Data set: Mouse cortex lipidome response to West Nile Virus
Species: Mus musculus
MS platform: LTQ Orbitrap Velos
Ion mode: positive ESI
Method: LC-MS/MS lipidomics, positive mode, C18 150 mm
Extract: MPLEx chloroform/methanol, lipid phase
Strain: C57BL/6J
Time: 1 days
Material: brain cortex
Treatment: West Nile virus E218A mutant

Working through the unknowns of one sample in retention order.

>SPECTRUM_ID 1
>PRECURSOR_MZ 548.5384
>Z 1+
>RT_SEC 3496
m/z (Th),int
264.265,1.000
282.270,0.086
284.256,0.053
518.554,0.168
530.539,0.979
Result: Composition C36H70NO2+; not identified further. Much of the strong signal is not assigned to this ion.

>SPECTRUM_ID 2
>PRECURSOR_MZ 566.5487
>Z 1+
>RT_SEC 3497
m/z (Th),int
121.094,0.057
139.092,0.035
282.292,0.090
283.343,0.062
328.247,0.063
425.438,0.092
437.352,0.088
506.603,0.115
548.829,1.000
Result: Composition C36H72NO3+; not identified further. This scan alone may not settle the call.

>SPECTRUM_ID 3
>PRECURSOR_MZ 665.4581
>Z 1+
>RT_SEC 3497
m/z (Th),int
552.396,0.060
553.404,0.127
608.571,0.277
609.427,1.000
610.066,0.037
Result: Composition C42H64O4P+; not identified further. The selected precursor is its M+2 isotope peak.

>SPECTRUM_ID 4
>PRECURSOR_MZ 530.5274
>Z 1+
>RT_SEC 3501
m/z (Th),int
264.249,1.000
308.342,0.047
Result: Best ion formula, uncertain: C36H68NO+. Another ion of the same compound would help confirm this.

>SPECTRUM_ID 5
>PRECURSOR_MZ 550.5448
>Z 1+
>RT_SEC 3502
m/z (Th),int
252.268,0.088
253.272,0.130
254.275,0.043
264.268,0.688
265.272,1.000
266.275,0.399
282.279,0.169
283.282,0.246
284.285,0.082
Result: Composition C36H70NO2+; not identified further. The selected precursor is its M+2 isotope peak.

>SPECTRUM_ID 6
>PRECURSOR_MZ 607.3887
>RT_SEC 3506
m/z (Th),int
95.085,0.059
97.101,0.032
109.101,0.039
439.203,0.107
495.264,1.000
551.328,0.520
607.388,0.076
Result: Precursor loses C4H8 to 551.328. Ion C38H56O4P+, likely [M+H]+ of C38H55O4P; structure open. Estimated probability 0.80.
Ranked candidates for C38H55O4P [M+H]+: 0.15 CC(C)(C)c1ccc(OP(=O)(Oc2ccc(C(C)(C)C)cc2C(C)(C)C)Oc2ccc(C(C)(C)C)cc2C(C)(C)C)cc1 (in silico); 0.06 (2-tert-butylphenyl) bis(2,4-ditert-butylphenyl) phosphate, CC(C)(C)c1ccc(OP(=O)(Oc2ccccc2C(C)(C)C)Oc2ccc(C(C)(C)C)cc2C(C)(C)C)c(C(C)(C)C)c1; 0.79 something else

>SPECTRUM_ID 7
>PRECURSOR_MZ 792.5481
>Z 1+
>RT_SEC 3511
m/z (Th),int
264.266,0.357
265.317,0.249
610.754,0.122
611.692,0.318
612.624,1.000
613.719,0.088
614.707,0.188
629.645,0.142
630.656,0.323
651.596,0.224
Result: Composition C45H79NO8P+; not identified further. This scan alone may not settle the call. Much of the strong signal is not assigned to this ion.

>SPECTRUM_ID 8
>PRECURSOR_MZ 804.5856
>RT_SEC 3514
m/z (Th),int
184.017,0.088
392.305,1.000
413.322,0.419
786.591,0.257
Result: Best ion formula, uncertain: C47H83NO7P+. This scan alone may not settle the call. Estimated probability 0.70.
